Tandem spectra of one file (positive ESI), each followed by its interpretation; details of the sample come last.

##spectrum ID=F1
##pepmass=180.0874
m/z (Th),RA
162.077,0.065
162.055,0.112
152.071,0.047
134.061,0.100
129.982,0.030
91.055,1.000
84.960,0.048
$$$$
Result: By mass alone: 162.077 C6H12NO4+. tR 435 s.

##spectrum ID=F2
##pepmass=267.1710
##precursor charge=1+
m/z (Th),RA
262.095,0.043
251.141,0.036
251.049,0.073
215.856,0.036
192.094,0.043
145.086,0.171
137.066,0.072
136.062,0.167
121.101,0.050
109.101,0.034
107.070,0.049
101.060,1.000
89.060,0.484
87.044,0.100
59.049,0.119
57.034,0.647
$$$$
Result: By mass alone: 145.086 C7H13O3+, 101.060 C5H9O2+, 89.060 C4H9O2+, 87.044 C4H7O2+, 59.049 C3H7O+, 57.034 C3H5O+. tR 444 s.

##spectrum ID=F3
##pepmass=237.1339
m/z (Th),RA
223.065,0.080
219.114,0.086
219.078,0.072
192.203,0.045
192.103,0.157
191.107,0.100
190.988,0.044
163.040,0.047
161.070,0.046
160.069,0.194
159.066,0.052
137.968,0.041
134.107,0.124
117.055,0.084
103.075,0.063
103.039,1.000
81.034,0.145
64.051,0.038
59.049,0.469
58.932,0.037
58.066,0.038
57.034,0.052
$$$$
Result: C10H21O6+; most likely C10H20O6 as [M+H]+. No structure assigned. (p = 0.78). tR 439 s.
Peak assignments: m/z 57.034 C3H5O+ (loss of C7H16O5); m/z 59.049 C3H7O+ (loss of C7H14O5); m/z 81.034 C5H5O+ (loss of C5H16O5); m/z 103.039 C4H7O3+ (loss of C6H14O3); m/z 103.075 C5H11O2+ (loss of C5H10O4); m/z 117.055 C5H9O3+ (loss of C5H12O3); m/z 159.066 C7H11O4+ (loss of C3H10O2)

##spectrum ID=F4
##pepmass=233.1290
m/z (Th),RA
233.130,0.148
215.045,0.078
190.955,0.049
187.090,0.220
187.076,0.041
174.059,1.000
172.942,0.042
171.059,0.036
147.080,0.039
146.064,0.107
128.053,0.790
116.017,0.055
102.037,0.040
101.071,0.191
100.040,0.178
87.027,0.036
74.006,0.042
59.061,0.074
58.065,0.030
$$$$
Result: By mass alone: 101.071 C4H9N2O+, 100.040 C4H6NO2+, 59.061 C2H7N2+. tR 432 s.

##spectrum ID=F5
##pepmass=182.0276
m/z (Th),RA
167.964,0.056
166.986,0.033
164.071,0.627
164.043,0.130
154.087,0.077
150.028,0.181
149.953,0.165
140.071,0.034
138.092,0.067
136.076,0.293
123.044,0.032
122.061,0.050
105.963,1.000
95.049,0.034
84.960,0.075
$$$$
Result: Reads as calcium adduct ion (CaC2H12N3O2S+). (p = 0.58). tR 431 s.

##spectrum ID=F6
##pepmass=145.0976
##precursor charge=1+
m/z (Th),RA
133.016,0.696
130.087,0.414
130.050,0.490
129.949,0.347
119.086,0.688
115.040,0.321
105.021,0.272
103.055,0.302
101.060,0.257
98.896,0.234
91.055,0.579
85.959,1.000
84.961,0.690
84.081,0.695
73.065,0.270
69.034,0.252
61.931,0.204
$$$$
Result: By mass alone: 130.087 C6H12NO2+, 101.060 C5H9O2+, 84.081 C5H10N+, 73.065 C4H9O+, 69.034 C4H5O+. tR 445 s.

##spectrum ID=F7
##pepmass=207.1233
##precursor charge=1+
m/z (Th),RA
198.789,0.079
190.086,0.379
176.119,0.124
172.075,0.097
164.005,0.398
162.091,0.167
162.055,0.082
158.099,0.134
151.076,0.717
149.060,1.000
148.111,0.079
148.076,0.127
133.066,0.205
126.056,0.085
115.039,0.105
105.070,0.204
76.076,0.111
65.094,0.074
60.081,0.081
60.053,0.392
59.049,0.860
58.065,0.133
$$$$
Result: Tentative composition C9H19O5+. Some main peaks are unassigned, so the spectrum may be mixed. tR 433 s.

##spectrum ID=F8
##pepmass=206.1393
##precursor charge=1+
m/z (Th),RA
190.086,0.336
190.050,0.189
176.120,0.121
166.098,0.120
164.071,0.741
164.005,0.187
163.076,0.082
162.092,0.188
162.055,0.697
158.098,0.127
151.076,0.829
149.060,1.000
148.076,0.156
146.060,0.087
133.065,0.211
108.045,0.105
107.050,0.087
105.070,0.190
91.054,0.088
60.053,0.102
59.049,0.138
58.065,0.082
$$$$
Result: Tentative composition C9H20NO4+. This spectrum alone may not be enough to confirm it. Some main peaks are unassigned, so the spectrum may be mixed. tR 437 s.

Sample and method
Acquired on: Q Exactive
Preparation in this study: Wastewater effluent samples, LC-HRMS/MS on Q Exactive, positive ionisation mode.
This injection: material: wastewater effluent; method: positive mode LC-MS/MS Q Exactive
Study: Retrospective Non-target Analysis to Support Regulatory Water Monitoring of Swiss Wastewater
